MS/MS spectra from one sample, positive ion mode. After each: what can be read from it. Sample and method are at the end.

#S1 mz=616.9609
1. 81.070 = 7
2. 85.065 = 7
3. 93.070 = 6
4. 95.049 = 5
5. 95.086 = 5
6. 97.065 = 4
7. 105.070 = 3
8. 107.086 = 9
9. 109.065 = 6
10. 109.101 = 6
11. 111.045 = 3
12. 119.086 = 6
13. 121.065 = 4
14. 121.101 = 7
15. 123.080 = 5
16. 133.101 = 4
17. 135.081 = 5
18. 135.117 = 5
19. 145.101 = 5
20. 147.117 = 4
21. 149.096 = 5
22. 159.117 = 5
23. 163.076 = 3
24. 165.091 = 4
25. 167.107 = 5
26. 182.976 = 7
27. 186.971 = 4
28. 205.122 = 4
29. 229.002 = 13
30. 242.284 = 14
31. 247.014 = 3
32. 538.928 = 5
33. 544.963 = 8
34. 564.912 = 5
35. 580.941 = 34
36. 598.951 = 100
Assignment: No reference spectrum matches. Formula: undetermined. Mass differences fit H2O to 598.951, 2 H2O to 580.941. Fragments with one fitting formula: 149.096 C10H13O+, 145.101 C11H13+, 121.101 C9H13+, 119.086 C9H11+, 109.101 C8H13+, 109.065 C7H9O+, 107.086 C8H11+, 95.086 C7H11+, 95.049 C6H7O+, 93.070 C7H9+, 85.065 C5H9O+, 81.070 C6H9+. RT = 599 s

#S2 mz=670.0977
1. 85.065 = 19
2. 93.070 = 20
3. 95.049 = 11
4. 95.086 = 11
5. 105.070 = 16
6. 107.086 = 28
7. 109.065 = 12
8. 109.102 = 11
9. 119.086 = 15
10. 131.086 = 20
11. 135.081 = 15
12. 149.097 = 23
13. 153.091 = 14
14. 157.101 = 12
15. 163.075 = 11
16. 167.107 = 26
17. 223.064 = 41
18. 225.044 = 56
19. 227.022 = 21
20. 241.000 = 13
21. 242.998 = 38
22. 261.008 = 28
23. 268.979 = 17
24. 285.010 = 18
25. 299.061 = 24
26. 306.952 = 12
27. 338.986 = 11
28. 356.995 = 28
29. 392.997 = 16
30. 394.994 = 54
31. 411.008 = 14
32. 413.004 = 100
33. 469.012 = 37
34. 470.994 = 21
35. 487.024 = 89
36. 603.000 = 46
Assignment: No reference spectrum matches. Formula: undetermined. Fragments with one fitting formula: 167.107 C10H15O2+, 157.101 C12H13+, 153.091 C9H13O2+, 149.097 C10H13O+, 135.081 C9H11O+, 131.086 C10H11+, 119.086 C9H11+, 109.102 C8H13+, 109.065 C7H9O+, 107.086 C8H11+, 105.070 C8H9+, 95.086 C7H11+, 95.049 C6H7O+, 93.070 C7H9+, 85.065 C5H9O+. RT = 662 s

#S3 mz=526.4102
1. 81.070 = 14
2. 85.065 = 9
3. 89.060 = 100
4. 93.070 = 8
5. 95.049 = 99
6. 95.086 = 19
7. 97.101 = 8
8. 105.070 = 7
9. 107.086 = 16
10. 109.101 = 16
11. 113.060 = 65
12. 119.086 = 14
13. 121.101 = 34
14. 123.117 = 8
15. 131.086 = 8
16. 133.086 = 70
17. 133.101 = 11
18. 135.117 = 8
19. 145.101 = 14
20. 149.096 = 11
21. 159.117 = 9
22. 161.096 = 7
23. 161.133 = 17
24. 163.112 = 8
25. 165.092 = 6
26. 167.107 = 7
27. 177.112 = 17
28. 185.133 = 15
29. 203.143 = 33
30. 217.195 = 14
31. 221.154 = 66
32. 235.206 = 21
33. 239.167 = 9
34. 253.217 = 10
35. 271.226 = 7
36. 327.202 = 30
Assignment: Ion C30H56NO6+, likely [M+NH4]+ of C30H52O6; structure open. RT = 673 s.
Assigned peaks: 81.070: C6H9+ | 85.065: C5H9O+ | 93.070: C7H9+ | 95.049: C6H7O+ | 95.086: C7H11+ | 97.101: C7H13+ | 105.070: C8H9+ | 107.086: C8H11+ | 109.101: C8H13+ | 113.060: C6H9O2+ | 119.086: C9H11+ | 121.101: C9H13+ | 123.117: C9H15+ | 131.086: C10H11+ | 133.101: C10H13+ | 135.117: C10H15+ | 145.101: C11H13+ | 149.096: C10H13O+ | 159.117: C12H15+ | 161.096: C11H13O+ | 161.133: C12H17+ | 163.112: C11H15O+ | 165.092: C10H13O2+ | 167.107: C10H15O2+ | 185.133: C14H17+ | 203.143: C14H19O+ | 217.195: C16H25+ | 221.154: C14H21O2+ | 235.206: C16H27O+ | 253.217: C16H29O2+ | 271.226: C16H31O3+

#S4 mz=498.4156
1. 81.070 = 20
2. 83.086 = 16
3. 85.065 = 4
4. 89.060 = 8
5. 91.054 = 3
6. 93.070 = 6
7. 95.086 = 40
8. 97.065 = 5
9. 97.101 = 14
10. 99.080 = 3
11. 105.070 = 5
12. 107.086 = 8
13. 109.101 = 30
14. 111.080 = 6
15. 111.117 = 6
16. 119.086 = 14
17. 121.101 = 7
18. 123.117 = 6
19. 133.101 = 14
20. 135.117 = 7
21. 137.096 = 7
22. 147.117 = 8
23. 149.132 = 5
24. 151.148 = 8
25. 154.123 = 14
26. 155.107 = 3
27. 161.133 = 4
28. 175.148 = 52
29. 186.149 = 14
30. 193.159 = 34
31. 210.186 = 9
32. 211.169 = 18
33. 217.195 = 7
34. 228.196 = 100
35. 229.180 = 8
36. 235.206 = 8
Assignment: Ion formula probably C29H56NO5+. This scan alone may not settle the call. RT = 685 s.
Assigned peaks: 81.070: C6H9+ | 83.086: C6H11+ | 85.065: C5H9O+ | 93.070: C7H9+ | 95.086: C7H11+ | 97.065: C6H9O+ | 97.101: C7H13+ | 105.070: C8H9+ | 107.086: C8H11+ | 109.101: C8H13+ | 111.080: C7H11O+ | 111.117: C8H15+ | 119.086: C9H11+ | 121.101: C9H13+ | 123.117: C9H15+ | 133.101: C10H13+ | 135.117: C10H15+ | 137.096: C9H13O+ | 147.117: C11H15+ | 149.132: C11H17+ | 151.148: C11H19+ | 154.123: C9H16NO+ | 175.148: C13H19+ | 186.149: C10H20NO2+ | 193.159: C13H21O+ | 210.186: C13H24NO+ | 211.169: C13H23O2+ | 217.195: C16H25+ | 228.196: C13H26NO2+ | 229.180: C13H25O3+ | 235.206: C16H27O+

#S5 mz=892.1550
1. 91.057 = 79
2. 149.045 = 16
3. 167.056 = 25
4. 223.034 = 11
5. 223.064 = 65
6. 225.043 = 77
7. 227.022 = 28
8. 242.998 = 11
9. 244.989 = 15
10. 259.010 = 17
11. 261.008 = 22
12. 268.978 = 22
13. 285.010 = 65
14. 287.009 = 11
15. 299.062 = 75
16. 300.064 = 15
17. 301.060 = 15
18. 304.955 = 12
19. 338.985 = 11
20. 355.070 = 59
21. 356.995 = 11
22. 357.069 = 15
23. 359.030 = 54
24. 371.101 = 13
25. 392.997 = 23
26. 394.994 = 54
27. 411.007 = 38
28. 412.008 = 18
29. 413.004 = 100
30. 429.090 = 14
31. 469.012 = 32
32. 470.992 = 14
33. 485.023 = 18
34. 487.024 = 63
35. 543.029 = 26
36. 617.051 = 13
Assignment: Likely siloxane background ion. RT = 728 s

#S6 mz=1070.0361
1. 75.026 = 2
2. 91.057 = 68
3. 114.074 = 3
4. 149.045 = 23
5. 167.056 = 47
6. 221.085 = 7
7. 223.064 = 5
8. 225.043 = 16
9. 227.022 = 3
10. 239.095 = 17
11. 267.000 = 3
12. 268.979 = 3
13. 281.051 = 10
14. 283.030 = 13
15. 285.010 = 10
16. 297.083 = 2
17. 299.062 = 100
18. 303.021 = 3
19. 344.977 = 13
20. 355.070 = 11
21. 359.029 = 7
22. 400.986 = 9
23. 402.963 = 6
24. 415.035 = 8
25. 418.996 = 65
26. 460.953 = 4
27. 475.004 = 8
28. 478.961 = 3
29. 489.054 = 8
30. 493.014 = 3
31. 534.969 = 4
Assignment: Likely siloxane background ion. RT = 735 s

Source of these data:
Source given for the study: environmental samples
Acquired on: Q Exactive
Study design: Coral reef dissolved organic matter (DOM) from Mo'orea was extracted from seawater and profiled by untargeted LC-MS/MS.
Material: seawater DOM (PPL extract)
Setting: coral reef, Mo'orea
Method: Q Exactive LC-MS/MS, PPL extract
Title: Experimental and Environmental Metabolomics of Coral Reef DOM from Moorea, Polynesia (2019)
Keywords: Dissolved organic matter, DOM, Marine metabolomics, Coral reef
